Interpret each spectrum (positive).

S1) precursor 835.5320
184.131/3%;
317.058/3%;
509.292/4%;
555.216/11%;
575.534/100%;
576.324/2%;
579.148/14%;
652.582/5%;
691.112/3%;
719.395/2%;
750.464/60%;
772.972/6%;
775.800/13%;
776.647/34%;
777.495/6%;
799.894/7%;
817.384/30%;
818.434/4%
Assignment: Ion formula probably C48H76NaO10+. Eluted at 920 s.

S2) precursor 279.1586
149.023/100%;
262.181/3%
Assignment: C16H23O4+; most likely C16H22O4 as [M+H]+. No structure assigned. Class: Benzene and substituted derivatives. (p = 0.90). Eluted at 918 s.
Assigned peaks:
- 149.023 = C8H5O3+
Ranked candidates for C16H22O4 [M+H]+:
- Diisobutyl phthalate, CC(C)COC(=O)c1ccccc1C(=O)OCC(C)C (0.29)
- Dibutyl phthalate, CCCCOC(=O)c1ccccc1C(=O)OCCCC (0.08)
- Octyl hydrogen phthalate, CCCCCCCCOC(=O)c1ccccc1C(=O)O (0.06)
- something else (0.57)

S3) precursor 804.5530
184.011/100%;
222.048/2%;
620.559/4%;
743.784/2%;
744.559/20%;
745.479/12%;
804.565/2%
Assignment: Ion formula probably C46H79NO8P+. A better scan would help confirm this. Eluted at 1005 s.

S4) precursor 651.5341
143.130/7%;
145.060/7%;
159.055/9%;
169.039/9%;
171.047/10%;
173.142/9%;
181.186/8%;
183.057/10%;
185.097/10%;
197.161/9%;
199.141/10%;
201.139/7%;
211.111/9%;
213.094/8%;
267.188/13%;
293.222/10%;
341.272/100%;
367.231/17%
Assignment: Ion formula probably C43H71O4+. A better scan would help confirm this. Eluted at 1006 s.

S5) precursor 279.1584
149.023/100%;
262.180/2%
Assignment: C16H23O4+; most likely C16H22O4 as [M+H]+. No structure assigned. Class: Benzene and substituted derivatives. (p = 0.86). Eluted at 992 s.
Assigned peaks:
- 149.023 = C8H5O3+
Ranked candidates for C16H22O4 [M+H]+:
- Diisobutyl phthalate, CC(C)COC(=O)c1ccccc1C(=O)OCC(C)C (0.29)
- Dibutyl phthalate, CCCCOC(=O)c1ccccc1C(=O)OCCCC (0.06)
- Octyl hydrogen phthalate, CCCCCCCCOC(=O)c1ccccc1C(=O)O (0.05)
- something else (0.60)

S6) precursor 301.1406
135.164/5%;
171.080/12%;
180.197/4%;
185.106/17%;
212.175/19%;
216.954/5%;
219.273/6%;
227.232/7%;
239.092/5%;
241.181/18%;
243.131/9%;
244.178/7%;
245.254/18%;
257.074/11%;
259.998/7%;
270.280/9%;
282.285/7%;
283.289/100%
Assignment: Ion formula probably C16H22NaO4+. A better scan would help confirm this. Some main peaks are unassigned, so the spectrum may be mixed. Eluted at 904 s.

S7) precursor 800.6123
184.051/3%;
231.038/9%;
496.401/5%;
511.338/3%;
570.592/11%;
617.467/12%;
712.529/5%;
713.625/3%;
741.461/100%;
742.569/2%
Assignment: Ion formula probably C45H87NO8P+. A better scan would help confirm this. Some main peaks are unassigned, so the spectrum may be mixed. Eluted at 968 s.

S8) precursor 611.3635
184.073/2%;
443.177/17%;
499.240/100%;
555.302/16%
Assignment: Ion formula probably C40H52O3P+. Class: Benzene and substituted derivatives. (p = 0.66). Eluted at 963 s.
Assigned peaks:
- 443.177 = C28H28O3P+
- 499.240 = C32H36O3P+
- 555.302 = C36H44O3P+ (loss of C4H8)
Ranked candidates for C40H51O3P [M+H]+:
- CC(C)(C)c1ccc(OP(Oc2ccc(-c3ccccc3)cc2)Oc2ccc(C(C)(C)C)cc2C(C)(C)C)c(C(C)(C)C)c1 (in silico) (0.10)
- something else (0.90)

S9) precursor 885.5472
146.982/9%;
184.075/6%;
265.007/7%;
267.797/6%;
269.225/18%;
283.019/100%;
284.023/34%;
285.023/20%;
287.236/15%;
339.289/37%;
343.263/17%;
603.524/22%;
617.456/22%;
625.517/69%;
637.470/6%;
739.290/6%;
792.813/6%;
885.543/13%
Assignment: Ion formula probably C47H82O13P+. (p = 0.67). Eluted at 943 s.
Assigned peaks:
- 269.225 = C20H29+
- 287.236 = C20H31O+
- 339.289 = C21H39O3+
- 343.263 = C23H35O2+
- 617.456 = C34H66O7P+
- 885.543 = C47H82O13P+ precursor

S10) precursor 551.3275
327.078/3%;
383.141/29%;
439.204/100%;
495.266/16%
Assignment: [M+H]+ of C34H47O4P; best candidate, uncertain: bis(2,4-ditert-butylphenyl) phenyl phosphate, CC(C)(C)c1ccc(OP(=O)(Oc2ccccc2)Oc2ccc(C(C)(C)C)cc2C(C)(C)C)c(C(C)(C)C)c1. Class: Organic phosphoric acids and derivatives. (p = 0.55). Eluted at 914 s.
Assigned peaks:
- 383.141 = C22H24O4P+
- 439.204 = C26H32O4P+
- 495.266 = C30H40O4P+ (loss of C4H8)
Ranked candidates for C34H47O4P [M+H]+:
- bis(2,4-ditert-butylphenyl) phenyl phosphate, CC(C)(C)c1ccc(OP(=O)(Oc2ccccc2)Oc2ccc(C(C)(C)C)cc2C(C)(C)C)c(C(C)(C)C)c1 (0.55)
- something else (0.45)

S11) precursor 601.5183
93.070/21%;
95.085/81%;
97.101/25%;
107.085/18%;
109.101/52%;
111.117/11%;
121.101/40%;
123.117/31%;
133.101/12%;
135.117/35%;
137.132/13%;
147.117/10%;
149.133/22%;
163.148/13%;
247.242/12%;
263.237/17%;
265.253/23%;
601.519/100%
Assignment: C39H69O4+; most likely C39H70O5 as [M+H-H2O]+. No structure assigned. (p = 0.83). Eluted at 942 s.
Assigned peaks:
- 93.070 = C7H9+
- 95.085 = C7H11+
- 97.101 = C7H13+
- 107.085 = C8H11+
- 109.101 = C8H13+
- 111.117 = C8H15+
- 121.101 = C9H13+
- 123.117 = C9H15+
- 133.101 = C10H13+
- 135.117 = C10H15+
- 137.132 = C10H17+
- 147.117 = C11H15+
- 149.133 = C11H17+
- 163.148 = C12H19+
- 247.242 = C18H31+
- 263.237 = C18H31O+
- 265.253 = C18H33O+
- 601.519 = C39H69O4+ precursor

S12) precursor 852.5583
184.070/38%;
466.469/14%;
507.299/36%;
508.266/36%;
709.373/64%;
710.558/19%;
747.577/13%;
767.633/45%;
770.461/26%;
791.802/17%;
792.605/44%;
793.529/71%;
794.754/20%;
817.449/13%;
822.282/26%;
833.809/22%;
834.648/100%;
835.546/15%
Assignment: Ion formula probably C43H83NO13P+. This ion alone may not settle the call. Eluted at 919 s.

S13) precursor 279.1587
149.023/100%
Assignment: C16H23O4+; most likely C16H22O4 as [M+H]+. No structure assigned. Class: Benzene and substituted derivatives. (p = 0.89). Eluted at 954 s.
Assigned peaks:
- 149.023 = C8H5O3+
Ranked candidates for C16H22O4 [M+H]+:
- Diisobutyl phthalate, CC(C)COC(=O)c1ccccc1C(=O)OCC(C)C (0.29)
- Dibutyl phthalate, CCCCOC(=O)c1ccccc1C(=O)OCCCC (0.08)
- Octyl hydrogen phthalate, CCCCCCCCOC(=O)c1ccccc1C(=O)O (0.06)
- something else (0.57)

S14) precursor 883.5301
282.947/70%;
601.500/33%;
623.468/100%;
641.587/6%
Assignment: The ion is C45H81NaO13P+. Class: Glycerophospholipids. A better scan would help confirm this. (p = 0.91). Eluted at 956 s.
Assigned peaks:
- 282.947 = C6H4O11P+
- 601.500 = C42H65O2+
- 641.587 = C43H77O3+

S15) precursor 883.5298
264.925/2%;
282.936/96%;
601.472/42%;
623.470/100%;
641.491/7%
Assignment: Likely the lipid PI 38:6 (C47H79O13P, [M+H]+). A better scan would help confirm this. (p = 0.78). Eluted at 933 s.
Assigned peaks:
- 601.472 = C38H66O3P+
- 623.470 = C33H67O10+

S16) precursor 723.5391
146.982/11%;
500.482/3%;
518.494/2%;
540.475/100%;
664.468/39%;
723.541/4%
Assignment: Tentatively the lipid SM 34:2;O2 (C39H77N2O6P, [M+Na]+). (p = 0.55). Eluted at 988 s.
Assigned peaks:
- 146.982 = C2H5NaO4P+
- 664.468 = C36H68NNaO6P+ (loss of C3H9N)
- 723.541 = C39H77N2NaO6P+ precursor

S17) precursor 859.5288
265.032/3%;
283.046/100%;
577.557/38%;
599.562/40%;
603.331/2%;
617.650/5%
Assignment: Ion formula probably C43H81NaO13P+. A better scan would help confirm this. Eluted at 1012 s.

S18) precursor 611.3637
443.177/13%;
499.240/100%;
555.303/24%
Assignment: Ion formula probably C40H52O3P+. Class: Benzene and substituted derivatives. (p = 0.66). Eluted at 994 s.
Assigned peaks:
- 443.177 = C28H28O3P+
- 499.240 = C32H36O3P+
- 555.303 = C36H44O3P+ (loss of C4H8)
Ranked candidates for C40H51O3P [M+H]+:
- CC(C)(C)c1ccc(OP(Oc2ccc(-c3ccccc3)cc2)Oc2ccc(C(C)(C)C)cc2C(C)(C)C)c(C(C)(C)C)c1 (in silico) (0.10)
- something else (0.90)

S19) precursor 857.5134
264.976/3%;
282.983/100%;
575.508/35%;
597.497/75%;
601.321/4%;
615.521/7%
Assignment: Likely the lipid PI 34:2 (C43H79O13P, [M+Na]+). A better scan would help confirm this. (p = 0.70). Eluted at 918 s.
Assigned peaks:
- 282.983 = C5H9NaO10P+
- 597.497 = C34H71NaO4P+

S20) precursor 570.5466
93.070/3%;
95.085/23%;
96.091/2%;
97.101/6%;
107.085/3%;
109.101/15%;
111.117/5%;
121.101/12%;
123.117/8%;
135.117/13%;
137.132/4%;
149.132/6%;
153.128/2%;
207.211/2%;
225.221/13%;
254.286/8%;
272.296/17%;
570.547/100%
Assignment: By mass alone: 153.128 C10H17O+, 149.132 C11H17+, 137.132 C10H17+, 135.117 C10H15+, 123.117 C9H15+, 121.101 C9H13+, 111.117 C8H15+, 109.101 C8H13+, 107.085 C8H11+, 97.101 C7H13+, 95.085 C7H11+, 93.070 C7H9+. No formula scored well. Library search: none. Eluted at 940 s.

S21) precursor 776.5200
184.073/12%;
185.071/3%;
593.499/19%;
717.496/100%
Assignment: Ion formula probably C44H75NO8P+. A better scan would help confirm this. Some main peaks are unassigned, so the spectrum may be mixed. Eluted at 1000 s.

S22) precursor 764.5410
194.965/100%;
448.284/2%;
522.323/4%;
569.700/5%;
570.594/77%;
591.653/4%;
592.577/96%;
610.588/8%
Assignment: Ion formula probably C40H79NO10P+. A better scan would help confirm this. Eluted at 970 s.

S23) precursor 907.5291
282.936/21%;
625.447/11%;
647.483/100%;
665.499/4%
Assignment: C47H81NaO13P+; most likely C47H81O13P as [M+Na]+. No structure assigned. Class: Glycerophospholipids. A better scan would help confirm this. (p = 0.91). Eluted at 923 s.
Assigned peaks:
- 625.447 = C39H61O6+
- 647.483 = C37H68NaO7+

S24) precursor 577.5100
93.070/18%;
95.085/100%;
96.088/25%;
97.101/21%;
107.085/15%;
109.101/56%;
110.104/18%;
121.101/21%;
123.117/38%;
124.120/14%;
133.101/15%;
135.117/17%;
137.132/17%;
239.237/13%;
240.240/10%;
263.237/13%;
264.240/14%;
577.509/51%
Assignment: By mass alone: 137.132 C10H17+, 135.117 C10H15+, 133.101 C10H13+, 123.117 C9H15+, 121.101 C9H13+, 109.101 C8H13+, 107.085 C8H11+, 97.101 C7H13+, 95.085 C7H11+, 93.070 C7H9+. Tentative formulas, best first: C37H70O2P+ 0.80. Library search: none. Eluted at 923 s.

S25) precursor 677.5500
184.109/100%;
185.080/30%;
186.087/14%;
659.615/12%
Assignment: Ion formula probably C37H76N2O6P+. The selected precursor is its M+2 isotope peak. (p = 0.59). Eluted at 961 s.

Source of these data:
Instrument: LTQ Velos ETD
Run type: pooled QC
Method: LC-MS/MS lipidomics positive mode
Dataset: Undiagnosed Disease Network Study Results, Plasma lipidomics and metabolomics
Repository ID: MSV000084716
